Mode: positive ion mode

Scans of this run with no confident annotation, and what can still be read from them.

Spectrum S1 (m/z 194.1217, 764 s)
#1 83.930 (4.9)
#2 89.034 (17.7)
#3 92.903 (10.0)
#4 94.903 (5.6)
#5 103.060 (6.2)
#6 105.071 (34.6) (C8H9+ (C3H7NO2 lost))
#7 106.909 (4.7)
#8 107.048 (46.8) (C7H7O+ (C4H9NO lost))
#9 108.052 (5.3)
#10 109.936 (6.2)
#11 114.947 (7.5)
#12 133.067 (10.9)
#13 133.927 (4.9)
#14 135.044 (100.0) (C8H7O2+ (C3H9N lost))
#15 135.103 (6.0)
#16 135.927 (6.0)
#17 136.049 (13.7)
#18 136.948 (4.3)
#19 140.947 (4.5)
#20 141.963 (4.9)
#21 143.980 (4.7)
#22 149.963 (4.1)
#23 169.953 (5.8)
#24 172.031 (6.0)
#25 182.978 (4.1)
#26 184.999 (11.5)
#27 189.951 (3.6)
#28 192.139 (5.3)
What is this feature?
The ion is C11H16NO2+. A better scan would help confirm this.

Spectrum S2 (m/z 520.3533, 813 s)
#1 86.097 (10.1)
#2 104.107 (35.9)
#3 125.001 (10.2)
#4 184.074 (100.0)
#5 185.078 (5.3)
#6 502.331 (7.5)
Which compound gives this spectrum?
Fragments with one fitting formula: 104.107 C5H14NO+, 86.097 C5H12N+. No formula scored well. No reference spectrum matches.

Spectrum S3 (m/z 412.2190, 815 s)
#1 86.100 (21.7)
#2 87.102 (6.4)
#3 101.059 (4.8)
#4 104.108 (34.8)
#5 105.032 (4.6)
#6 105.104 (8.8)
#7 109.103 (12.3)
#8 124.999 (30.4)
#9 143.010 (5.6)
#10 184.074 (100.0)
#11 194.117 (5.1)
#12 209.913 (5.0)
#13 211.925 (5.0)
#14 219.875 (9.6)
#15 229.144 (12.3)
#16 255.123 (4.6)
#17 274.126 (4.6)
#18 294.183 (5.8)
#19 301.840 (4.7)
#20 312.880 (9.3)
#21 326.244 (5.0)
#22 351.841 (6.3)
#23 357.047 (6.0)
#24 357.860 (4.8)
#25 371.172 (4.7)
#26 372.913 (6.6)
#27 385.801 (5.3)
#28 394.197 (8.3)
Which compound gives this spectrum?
Fragments with one fitting formula: 109.103 C8H13+, 105.104 C4H13N2O+, 104.108 C5H14NO+. No formula scored well. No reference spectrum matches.

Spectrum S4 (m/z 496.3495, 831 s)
#1 86.099 (12.4)
#2 95.085 (7.2) (C7H11+)
#3 98.983 (3.9) (H4O4P+)
#4 104.108 (42.2) (C5H14NO+)
#5 104.121 (6.8)
#6 124.995 (3.7)
#7 125.012 (7.6)
#8 133.060 (4.7)
#9 184.071 (75.1) (C5H15NO4P+)
#10 184.081 (22.2)
#11 200.079 (4.1)
#12 243.156 (4.9)
#13 322.824 (3.9)
#14 328.823 (6.3)
#15 354.984 (4.1)
#16 390.793 (3.9)
#17 397.812 (3.8)
#18 399.780 (3.7)
#19 424.986 (3.8)
#20 432.049 (4.1)
#21 434.733 (3.8)
#22 439.841 (5.4)
#23 453.948 (3.8)
#24 454.117 (3.8)
#25 478.330 (6.2) (C24H49NO6P+ (H2O lost))
#26 478.823 (3.9)
#27 479.302 (4.7)
#28 496.343 (100.0) (C24H51NO7P+ (precursor))
Identity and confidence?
Ion formula probably C24H51NO7P+. A better scan would help confirm this.

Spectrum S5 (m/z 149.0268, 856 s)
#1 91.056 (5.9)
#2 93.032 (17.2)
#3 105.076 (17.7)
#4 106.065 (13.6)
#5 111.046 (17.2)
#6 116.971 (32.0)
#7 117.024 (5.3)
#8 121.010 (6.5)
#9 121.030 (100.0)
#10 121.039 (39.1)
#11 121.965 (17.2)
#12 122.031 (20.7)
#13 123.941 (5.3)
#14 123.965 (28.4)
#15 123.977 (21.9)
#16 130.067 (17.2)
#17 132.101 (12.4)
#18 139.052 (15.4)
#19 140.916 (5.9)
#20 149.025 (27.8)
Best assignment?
Ion formula probably C5H9O3S+. A better scan would help confirm this. Some main peaks are unassigned, so the spectrum may be mixed.

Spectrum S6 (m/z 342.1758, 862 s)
#1 81.066 (8.2)
#2 98.986 (7.9)
#3 117.958 (7.2)
#4 133.987 (8.4)
#5 148.965 (8.2)
#6 150.954 (7.4)
#7 163.107 (7.4)
#8 203.883 (10.4)
#9 228.894 (7.2)
#10 228.924 (8.2)
#11 229.910 (7.4)
#12 232.013 (7.9)
#13 240.889 (7.4)
#14 240.920 (8.7)
#15 255.904 (8.2)
#16 264.094 (7.4)
#17 278.856 (12.2)
#18 280.905 (9.9)
#19 283.261 (8.9)
#20 291.046 (7.9)
#21 293.213 (11.9)
#22 297.894 (7.7)
#23 301.143 (100.0) (C18H21O4+ (C2H3N lost))
#24 302.148 (29.0)
#25 302.171 (9.2)
#26 323.937 (7.7)
#27 325.155 (8.4)
#28 327.080 (7.9)
Annotation?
Ion formula probably C20H24NO4+. A better scan would help confirm this.

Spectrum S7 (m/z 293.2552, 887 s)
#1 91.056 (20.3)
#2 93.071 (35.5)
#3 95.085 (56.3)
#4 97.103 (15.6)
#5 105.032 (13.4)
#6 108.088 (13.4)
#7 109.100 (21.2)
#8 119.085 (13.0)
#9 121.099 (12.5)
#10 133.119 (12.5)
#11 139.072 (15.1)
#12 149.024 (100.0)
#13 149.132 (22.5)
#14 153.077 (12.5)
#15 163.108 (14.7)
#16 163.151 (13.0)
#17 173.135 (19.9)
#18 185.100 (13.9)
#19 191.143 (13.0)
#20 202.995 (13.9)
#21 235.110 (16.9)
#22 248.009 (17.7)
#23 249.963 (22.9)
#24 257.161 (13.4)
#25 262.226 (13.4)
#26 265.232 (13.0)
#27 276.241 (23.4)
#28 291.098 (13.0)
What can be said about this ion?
Fragments with one fitting formula: 93.071 C7H9+. No formula scored well. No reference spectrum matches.

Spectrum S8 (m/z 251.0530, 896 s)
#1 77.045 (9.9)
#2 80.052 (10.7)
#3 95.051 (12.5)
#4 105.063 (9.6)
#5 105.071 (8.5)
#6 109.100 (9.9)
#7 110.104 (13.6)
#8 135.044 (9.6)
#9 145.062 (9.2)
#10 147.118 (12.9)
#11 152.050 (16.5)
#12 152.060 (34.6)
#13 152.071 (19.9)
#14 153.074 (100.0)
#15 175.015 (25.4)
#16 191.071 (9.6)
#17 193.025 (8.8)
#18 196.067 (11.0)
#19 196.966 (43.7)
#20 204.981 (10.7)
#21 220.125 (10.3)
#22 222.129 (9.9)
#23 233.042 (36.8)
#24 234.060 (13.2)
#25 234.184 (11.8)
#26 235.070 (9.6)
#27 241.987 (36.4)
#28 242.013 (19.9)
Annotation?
Losses from the precursor: H2O to 233.042, H3PO4 to 153.074. No formula scored well. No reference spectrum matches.

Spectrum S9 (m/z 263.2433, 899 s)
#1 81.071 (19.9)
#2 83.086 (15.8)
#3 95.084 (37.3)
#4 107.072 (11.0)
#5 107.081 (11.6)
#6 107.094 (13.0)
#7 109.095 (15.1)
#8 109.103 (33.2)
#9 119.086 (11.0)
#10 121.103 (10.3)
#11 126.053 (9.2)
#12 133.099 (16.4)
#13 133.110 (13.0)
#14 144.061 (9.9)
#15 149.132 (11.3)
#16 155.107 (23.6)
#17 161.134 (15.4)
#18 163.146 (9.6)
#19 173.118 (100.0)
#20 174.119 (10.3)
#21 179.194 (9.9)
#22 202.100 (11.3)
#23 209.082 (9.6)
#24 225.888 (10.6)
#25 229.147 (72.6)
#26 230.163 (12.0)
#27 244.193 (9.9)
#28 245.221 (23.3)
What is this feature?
Fragments with one fitting formula: 83.086 C6H11+. No formula scored well. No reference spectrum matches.

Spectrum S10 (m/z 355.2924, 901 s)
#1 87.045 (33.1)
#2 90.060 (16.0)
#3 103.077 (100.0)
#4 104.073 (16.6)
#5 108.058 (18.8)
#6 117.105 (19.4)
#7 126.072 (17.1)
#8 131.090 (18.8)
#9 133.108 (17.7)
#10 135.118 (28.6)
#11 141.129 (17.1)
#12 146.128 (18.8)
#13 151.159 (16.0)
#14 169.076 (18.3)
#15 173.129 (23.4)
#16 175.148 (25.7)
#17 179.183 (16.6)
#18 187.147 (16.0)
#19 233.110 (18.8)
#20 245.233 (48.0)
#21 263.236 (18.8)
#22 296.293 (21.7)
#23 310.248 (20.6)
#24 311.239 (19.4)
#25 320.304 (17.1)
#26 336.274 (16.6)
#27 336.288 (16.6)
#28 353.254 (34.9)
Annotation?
Fragments with one fitting formula: 146.128 C6H16N3O+, 135.118 C10H15+, 104.073 C4H10NO2+, 87.045 C4H7O2+. No formula scored well. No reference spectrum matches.

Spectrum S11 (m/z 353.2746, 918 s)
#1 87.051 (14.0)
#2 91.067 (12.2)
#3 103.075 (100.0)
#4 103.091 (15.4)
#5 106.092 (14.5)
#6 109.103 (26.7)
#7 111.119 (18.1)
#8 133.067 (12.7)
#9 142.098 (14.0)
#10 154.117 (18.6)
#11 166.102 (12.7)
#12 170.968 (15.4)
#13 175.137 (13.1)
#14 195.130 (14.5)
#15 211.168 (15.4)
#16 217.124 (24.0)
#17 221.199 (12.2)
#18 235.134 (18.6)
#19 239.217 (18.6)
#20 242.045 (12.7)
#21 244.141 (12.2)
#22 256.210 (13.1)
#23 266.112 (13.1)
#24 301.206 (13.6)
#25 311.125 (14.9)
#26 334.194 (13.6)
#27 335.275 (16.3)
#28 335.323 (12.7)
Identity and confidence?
Fragments with one fitting formula: 111.119 C8H15+, 109.103 C8H13+. No formula scored well. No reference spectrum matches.

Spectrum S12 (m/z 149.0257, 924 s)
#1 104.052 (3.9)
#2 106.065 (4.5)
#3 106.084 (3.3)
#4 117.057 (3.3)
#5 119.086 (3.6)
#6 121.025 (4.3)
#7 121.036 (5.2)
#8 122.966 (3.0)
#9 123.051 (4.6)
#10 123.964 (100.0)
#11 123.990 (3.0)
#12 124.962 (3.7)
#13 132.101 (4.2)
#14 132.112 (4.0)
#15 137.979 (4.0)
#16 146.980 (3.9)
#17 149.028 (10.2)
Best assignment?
Reads as inorganic or metal-containing ion.

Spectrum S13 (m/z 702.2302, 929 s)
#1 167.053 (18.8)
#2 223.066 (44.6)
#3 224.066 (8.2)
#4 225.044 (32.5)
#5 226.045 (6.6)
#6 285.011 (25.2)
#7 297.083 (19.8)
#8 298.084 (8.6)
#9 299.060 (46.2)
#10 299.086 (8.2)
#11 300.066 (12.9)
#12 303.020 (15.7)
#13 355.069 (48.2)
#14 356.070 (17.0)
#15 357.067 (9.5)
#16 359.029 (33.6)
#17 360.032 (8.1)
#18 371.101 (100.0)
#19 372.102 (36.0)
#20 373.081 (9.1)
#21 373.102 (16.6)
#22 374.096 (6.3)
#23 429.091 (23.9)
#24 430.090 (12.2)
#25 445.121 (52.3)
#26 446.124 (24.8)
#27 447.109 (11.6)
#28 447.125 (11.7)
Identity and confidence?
Reads as siloxane background ion.

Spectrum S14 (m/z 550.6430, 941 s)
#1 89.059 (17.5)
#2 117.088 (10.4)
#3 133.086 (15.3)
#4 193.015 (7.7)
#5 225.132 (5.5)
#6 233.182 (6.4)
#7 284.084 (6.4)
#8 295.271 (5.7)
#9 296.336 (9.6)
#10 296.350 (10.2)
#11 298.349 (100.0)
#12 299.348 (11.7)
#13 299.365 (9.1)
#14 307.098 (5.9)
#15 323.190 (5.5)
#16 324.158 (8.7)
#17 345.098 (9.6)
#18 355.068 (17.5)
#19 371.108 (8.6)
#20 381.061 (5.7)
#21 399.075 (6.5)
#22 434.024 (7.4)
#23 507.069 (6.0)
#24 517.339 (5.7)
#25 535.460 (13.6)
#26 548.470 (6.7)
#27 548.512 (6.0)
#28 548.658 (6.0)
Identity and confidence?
Reads as siloxane background ion. A better scan would help confirm this.

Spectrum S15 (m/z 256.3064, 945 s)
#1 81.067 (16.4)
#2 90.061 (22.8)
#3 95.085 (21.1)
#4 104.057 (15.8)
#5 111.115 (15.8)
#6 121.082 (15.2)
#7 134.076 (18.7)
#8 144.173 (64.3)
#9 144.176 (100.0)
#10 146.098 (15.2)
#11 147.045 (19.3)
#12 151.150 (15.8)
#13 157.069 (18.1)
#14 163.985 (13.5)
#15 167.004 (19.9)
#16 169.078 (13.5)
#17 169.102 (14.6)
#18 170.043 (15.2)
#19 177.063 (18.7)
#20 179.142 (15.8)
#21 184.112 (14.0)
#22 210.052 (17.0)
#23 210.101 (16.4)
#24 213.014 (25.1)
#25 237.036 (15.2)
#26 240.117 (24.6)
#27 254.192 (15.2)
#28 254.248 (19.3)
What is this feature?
No formula scored well. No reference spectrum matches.

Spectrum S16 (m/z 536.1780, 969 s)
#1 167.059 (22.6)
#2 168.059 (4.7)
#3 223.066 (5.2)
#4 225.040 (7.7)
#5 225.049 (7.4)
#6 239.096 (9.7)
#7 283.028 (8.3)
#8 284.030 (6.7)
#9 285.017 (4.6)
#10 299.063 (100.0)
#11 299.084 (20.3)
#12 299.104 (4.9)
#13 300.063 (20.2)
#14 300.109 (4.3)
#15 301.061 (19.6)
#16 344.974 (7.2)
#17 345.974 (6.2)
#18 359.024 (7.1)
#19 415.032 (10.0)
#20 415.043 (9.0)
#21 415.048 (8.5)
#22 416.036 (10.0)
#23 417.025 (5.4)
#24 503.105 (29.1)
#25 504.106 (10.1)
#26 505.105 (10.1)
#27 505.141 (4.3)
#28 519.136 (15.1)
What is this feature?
Reads as siloxane background ion.

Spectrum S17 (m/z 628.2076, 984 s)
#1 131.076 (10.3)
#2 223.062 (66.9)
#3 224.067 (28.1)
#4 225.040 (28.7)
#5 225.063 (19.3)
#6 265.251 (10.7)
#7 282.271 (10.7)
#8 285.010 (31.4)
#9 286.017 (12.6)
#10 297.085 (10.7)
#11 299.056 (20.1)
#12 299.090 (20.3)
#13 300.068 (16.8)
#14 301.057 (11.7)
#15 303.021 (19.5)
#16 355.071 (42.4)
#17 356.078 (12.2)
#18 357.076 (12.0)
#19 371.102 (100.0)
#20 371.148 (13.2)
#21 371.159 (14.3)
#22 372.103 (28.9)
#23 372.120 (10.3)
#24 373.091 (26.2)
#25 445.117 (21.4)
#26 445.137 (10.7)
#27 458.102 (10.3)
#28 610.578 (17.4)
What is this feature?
Reads as siloxane background ion. A better scan would help confirm this.

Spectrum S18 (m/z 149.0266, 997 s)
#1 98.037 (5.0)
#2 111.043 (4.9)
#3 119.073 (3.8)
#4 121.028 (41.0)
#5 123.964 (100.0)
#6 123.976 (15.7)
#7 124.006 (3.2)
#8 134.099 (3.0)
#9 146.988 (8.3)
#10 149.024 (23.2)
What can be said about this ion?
Reads as inorganic or metal-containing ion.

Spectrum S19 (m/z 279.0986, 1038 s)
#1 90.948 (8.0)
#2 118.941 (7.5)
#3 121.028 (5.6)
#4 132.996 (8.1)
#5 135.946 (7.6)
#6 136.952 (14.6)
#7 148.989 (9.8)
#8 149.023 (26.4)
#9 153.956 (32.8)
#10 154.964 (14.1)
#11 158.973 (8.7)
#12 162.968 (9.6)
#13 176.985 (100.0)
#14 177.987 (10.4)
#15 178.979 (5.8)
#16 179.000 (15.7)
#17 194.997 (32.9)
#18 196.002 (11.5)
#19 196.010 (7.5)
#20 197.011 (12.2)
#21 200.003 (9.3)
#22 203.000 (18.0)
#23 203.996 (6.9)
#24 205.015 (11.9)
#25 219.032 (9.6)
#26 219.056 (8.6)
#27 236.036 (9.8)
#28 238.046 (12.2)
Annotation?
Reads as metal adduct ion.
